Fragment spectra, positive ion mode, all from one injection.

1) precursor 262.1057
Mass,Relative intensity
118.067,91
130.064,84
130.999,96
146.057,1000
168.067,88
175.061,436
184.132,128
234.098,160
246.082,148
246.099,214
By mass alone: 168.067 C8H10NO3+. Retention 317 s.

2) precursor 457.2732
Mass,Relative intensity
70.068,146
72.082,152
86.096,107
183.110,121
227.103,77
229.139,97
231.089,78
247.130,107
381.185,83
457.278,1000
The ion at 229.139 would be the monomer if this is a proton-bound dimer. By mass alone: 86.096 C5H12N+. Retention 275 s.

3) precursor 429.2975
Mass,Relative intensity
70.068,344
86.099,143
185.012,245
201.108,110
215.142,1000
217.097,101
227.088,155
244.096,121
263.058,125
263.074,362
Unknown. Retention 292 s.

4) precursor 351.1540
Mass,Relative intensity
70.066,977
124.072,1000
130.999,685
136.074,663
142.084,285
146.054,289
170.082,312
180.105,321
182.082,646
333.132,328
By mass alone: 170.082 C8H12NO3+, 70.066 C4H8N+. Retention 299 s.

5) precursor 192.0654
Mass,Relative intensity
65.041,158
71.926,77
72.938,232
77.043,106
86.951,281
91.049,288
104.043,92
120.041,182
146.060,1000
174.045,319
Likely formula C10H9NO3 ([M+H]+, ion C10H10NO3+). Much of the strong signal is not assigned to this ion. Retention 301 s.

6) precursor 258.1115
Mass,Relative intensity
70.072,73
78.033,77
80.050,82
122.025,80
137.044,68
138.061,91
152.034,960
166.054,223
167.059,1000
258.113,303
Ion formula probably C15H16NO3+. Estimated probability 0.69. Retention 311 s.
Annotated peaks: 78.033 C5H4N+ | 80.050 C5H6N+ | 122.025 C6H4NO2+ | 152.034 C7H6NO3+ | 167.059 C8H9NO3+• | 258.113 precursor

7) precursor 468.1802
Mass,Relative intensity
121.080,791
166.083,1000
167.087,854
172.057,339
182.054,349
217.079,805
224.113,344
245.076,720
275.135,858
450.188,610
Tentative formulas, best first: C21H30N3O7S+, score 0.19. Retention 274 s.

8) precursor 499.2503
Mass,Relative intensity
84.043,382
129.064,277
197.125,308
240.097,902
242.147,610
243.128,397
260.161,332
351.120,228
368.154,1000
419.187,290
Likely formula C21H34N6O8 ([M+H]+, ion C21H35N6O8+). Likely class: Polypeptides. Estimated probability 0.96. Retention 273 s.
Annotated peaks: 197.125 C5H17N4O4+ | 240.097 C10H14N3O4+ | 242.147 C6H20N5O5+ | 260.161 C11H22N3O4+ | 351.120 C16H19N2O7+ | 419.187 C15H27N6O8+ (C6H8 lost)

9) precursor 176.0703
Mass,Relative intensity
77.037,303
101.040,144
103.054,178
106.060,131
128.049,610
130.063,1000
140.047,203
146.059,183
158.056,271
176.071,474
The ion is C10H10NO2+. A better scan would help confirm this. Retention 314 s.

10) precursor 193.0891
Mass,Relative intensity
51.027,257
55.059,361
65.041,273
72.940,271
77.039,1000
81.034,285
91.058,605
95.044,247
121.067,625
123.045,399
Unknown. Retention 279 s.

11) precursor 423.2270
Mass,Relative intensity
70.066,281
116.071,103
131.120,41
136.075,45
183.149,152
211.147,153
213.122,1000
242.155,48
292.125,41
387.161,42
By mass alone: 116.071 C5H10NO2+, 70.066 C4H8N+. Retention 287 s.

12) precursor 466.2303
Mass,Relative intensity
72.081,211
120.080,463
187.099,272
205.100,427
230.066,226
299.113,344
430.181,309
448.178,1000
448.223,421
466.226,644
Mass differences fit H2O to 448.223. By mass alone: 72.081 C4H10N+. Retention 314 s.

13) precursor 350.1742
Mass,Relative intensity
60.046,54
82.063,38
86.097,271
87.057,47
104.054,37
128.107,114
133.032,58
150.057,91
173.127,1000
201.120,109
Likely formula C14H27N3O5S ([M+H]+, ion C14H28N3O5S+). Retention 307 s.

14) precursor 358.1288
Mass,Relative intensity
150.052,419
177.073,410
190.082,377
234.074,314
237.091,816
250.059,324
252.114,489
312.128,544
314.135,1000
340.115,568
Unassigned. Retention 314 s.

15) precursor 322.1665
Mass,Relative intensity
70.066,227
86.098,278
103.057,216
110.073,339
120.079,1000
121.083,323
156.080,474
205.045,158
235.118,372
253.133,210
By mass alone: 156.080 C11H10N+, 86.098 C5H12N+, 70.066 C4H8N+. Retention 314 s.

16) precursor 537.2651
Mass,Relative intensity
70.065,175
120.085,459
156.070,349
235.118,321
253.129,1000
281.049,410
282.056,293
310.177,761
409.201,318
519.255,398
Mass differences fit H2O to 519.255. By mass alone: 70.065 C4H8N+. Retention 308 s.

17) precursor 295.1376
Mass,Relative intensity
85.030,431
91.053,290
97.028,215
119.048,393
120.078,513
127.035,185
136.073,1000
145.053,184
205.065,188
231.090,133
No annotation. Retention 277 s.

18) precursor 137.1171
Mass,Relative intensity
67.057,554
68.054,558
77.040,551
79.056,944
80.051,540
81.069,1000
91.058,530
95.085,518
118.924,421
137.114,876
No annotation. Retention 291 s.

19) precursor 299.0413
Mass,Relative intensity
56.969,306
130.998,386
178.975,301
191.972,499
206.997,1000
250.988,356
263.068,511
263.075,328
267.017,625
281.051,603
Mass differences fit CH4O to 267.017. Retention 283 s.

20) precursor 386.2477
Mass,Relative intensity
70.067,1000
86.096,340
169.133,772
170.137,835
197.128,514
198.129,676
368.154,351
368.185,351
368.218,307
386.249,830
The ion is C18H33N4O5+. What was isolated is the M+1 isotope of that ion. Retention 286 s.

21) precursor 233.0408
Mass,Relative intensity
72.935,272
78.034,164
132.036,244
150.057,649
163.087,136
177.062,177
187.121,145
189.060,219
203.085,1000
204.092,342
Unassigned. Retention 282 s.

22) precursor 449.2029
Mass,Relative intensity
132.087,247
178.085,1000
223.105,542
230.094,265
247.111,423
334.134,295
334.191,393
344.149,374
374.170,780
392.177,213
Tentative formulas, best first: C21H29N4O7+, score 0.11. Retention 301 s.

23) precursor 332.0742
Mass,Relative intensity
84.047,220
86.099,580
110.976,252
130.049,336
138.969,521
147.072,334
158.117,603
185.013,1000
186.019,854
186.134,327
Mass differences fit C6H10O4 to 186.019. Retention 294 s.

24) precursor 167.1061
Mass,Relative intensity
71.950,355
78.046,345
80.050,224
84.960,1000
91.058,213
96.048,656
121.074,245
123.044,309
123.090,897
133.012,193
Likely formula C10H14O2 ([M+H]+, ion C10H15O2+). Much of the strong signal is not assigned to this ion. Retention 279 s.

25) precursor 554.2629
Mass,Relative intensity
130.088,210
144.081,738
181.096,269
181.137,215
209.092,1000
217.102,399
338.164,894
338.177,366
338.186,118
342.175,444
By mass alone: 144.081 C10H10N+, 130.088 C6H12NO2+. Retention 290 s.

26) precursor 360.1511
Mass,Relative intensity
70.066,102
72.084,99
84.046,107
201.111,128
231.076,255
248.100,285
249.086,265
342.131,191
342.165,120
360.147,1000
By mass alone: 70.066 C4H8N+. Retention 286 s.

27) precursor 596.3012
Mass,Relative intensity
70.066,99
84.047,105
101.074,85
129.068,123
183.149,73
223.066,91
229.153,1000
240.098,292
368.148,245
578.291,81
Likely formula C26H41N7O9 ([M+H]+, ion C26H42N7O9+). Likely class: Polypeptides. A better scan would help confirm this. Estimated probability 0.89. Retention 317 s.
Annotated peaks: 183.149 C10H19N2O+ | 240.098 C10H14N3O4+ | 578.291 C26H40N7O8+ (H2O lost)

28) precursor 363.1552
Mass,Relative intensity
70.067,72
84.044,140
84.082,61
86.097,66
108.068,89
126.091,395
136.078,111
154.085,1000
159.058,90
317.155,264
By mass alone: 86.097 C5H12N+, 84.082 C5H10N+, 84.044 C4H6NO+. Retention 312 s.

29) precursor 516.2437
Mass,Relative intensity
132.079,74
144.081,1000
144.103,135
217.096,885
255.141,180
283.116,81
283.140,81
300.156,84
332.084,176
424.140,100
By mass alone: 144.103 C7H14NO2+, 144.081 C10H10N+. Retention 293 s.

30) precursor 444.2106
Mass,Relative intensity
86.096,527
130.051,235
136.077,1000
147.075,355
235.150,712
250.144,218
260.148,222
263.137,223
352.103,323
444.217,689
Likely formula C23H29N3O6 ([M+H]+, ion C23H30N3O6+). Estimated probability 0.74. Retention 308 s.
Structure candidates for C23H29N3O6 [M+H]+, most likely first: Tyr-Val-Tyr, CC(C)C(NC(=O)C(N)Cc1ccc(O)cc1)C(=O)NC(Cc1ccc(O)cc1)C(=O)O 0.20 | Val-Tyr-Tyr, CC(C)C(N)C(=O)NC(Cc1ccc(O)cc1)C(=O)NC(Cc1ccc(O)cc1)C(=O)O 0.06 | Tyr-Tyr-Val, CC(C)C(NC(=O)C(Cc1ccc(O)cc1)NC(=O)C(N)Cc1ccc(O)cc1)C(=O)O 0.04 | not listed 0.70
Annotated peaks: 86.096 C5H12N+ | 130.051 C5H8NO3+ | 235.150 C18H19+ | 250.144 C14H20NO3+ | 260.148 C12H22NO5+ | 444.217 precursor

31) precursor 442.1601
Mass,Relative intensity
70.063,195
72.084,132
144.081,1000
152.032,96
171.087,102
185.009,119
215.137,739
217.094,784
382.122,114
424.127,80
By mass alone: 144.081 C10H10N+. Retention 292 s.

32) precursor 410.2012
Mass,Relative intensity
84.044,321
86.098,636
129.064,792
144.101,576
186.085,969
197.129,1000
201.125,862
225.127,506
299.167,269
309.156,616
Mass differences fit C12H20O10 to 86.098. By mass alone: 86.098 C5H12N+, 84.044 C4H6NO+. Retention 297 s.

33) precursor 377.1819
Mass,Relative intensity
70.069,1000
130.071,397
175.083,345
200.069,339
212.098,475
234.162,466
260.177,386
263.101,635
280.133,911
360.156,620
Ion formula probably C18H25N4O5+. Estimated probability 0.57. Retention 274 s.
Structure candidates for C18H24N4O5 [M+H]+, most likely first: Pro-Asn-Phe, NC(=O)CC(NC(=O)C1CCCN1)C(=O)NC(Cc1ccccc1)C(=O)O 0.38 | not listed 0.62
Annotated peaks: 175.083 C5H11N4O3+ | 260.177 C15H22N3O+ | 280.133 C16H16N4O+• | 360.156 C18H22N3O5+ (NH3 lost)

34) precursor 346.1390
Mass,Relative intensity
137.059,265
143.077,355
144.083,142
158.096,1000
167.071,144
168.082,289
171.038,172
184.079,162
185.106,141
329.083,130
By mass alone: 158.096 C11H12N+. Retention 283 s.

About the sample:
Source given for the study: vinegar
MS platform: Agilent 5977B,  TripleTOF5600
Material: commercial vinegar
Study: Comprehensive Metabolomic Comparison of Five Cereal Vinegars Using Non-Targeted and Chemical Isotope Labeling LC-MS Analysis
